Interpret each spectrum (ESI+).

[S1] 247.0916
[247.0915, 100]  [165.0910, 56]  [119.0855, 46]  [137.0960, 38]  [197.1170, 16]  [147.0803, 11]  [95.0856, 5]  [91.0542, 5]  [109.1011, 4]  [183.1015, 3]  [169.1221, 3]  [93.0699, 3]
Ranked ion formulas (unconfirmed): C11H20O2PS+ (score 0.13, explains 80%). Small ions: 119.0855 C9H11+, 95.0856 C7H11+, 91.0542 C7H7+. RT 7.1 min.

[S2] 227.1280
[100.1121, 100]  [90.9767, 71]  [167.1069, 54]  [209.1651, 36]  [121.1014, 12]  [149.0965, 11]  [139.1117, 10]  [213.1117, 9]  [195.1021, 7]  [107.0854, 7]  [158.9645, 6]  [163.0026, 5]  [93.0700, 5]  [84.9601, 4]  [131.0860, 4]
Tentative composition C12H19O4+. Much of the strong signal is not assigned to this ion. RT 8.3 min.

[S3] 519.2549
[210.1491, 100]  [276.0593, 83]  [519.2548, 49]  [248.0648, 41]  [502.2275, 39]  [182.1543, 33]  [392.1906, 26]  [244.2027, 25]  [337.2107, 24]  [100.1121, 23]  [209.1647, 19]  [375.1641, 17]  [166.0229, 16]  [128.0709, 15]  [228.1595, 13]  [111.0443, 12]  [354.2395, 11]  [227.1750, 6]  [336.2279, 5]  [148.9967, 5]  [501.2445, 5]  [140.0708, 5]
Ranked ion formulas (unconfirmed): C23H39N2O11+ (score 0.79, explains 97%); C24H43N2O6S2+ (score 0.14, explains 100%). If C23H39N2O11+: assigned ions: 502.2275 C23H36NO11+, 501.2445 C23H37N2O10+, 392.1906 C17H30NO9+, 375.1641 C17H27O9+, 337.2107 C18H29N2O4+, 228.1595 C12H22NO3+, 227.1750 C12H23N2O2+, 210.1491 C12H20NO2+, 209.1647 C12H21N2O+, 182.1543 C11H20NO+, 140.0708 C7H10NO2+, 128.0709 C6H10NO2+, 111.0443 C6H7O2+, 100.1121 C6H14N+. Precursor loses NH3 to 502.2275. RT 6.1 min.

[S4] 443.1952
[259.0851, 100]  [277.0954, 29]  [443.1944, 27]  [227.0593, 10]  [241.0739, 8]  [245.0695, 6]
Ranked ion formulas (unconfirmed): C19H31N4O6S+ (score 0.11, explains 96%). RT 7.1 min.

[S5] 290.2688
[290.2684, 100](C16H36NO3+ precursor)  [258.2426, 74](C15H32NO2+ loss of CH4O)  [228.2322, 73](C14H30NO+ loss of C2H6O2)  [259.1543, 11]  [88.0758, 11](C4H10NO+)  [102.0913, 9](C5H12NO+)  [118.0860, 9](C5H12NO2+)
Ion C16H36NO3+, likely [M+H]+ of C16H35NO3; structure open. RT 8.1 min.

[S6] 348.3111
[348.3108, 100](C19H42NO4+ precursor)  [286.2740, 96](C17H36NO2+ loss of C2H6O2)  [256.2636, 83](C16H34NO+ loss of C3H8O3)  [274.2736, 35](C16H36NO2+ loss of C3H6O2)  [88.0756, 11](C4H10NO+)  [82.9449, 10]  [102.0910, 9](C5H12NO+)
Tentative composition C19H42NO4+. RT 8.8 min.

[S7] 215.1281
[173.1173, 100](C9H17O3+ loss of C2H2O)  [109.1012, 92](C8H13+)  [155.1067, 46](C9H15O2+ loss of C2H4O2)  [119.0856, 36](C9H11+ loss of C2H8O4)  [137.0960, 34](C9H13O+ loss of C2H6O3)  [183.1015, 14](C10H15O3+ loss of CH4O)  [95.0856, 12](C7H11+)  [165.0911, 12](C10H13O2+ loss of CH6O2)  [147.0802, 8](C10H11O+ loss of CH8O3)  [91.0541, 7](C7H7+)  [93.0699, 6](C7H9+)
Ion C11H19O4+, likely [M+H]+ of C11H18O4; structure open. RT 7.7 min.

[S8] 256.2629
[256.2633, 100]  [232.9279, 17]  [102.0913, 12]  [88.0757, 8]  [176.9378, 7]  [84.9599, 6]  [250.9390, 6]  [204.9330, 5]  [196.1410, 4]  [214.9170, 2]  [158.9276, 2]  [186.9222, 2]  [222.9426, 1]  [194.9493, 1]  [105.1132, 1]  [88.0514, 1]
Ion formula C16H34NO+; adduct and structure open. RT 8.7 min.

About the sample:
Instrument: Q Exactive
This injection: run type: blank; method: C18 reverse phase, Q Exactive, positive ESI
Dataset: Lab ETNP 2017 and 2018
Accession: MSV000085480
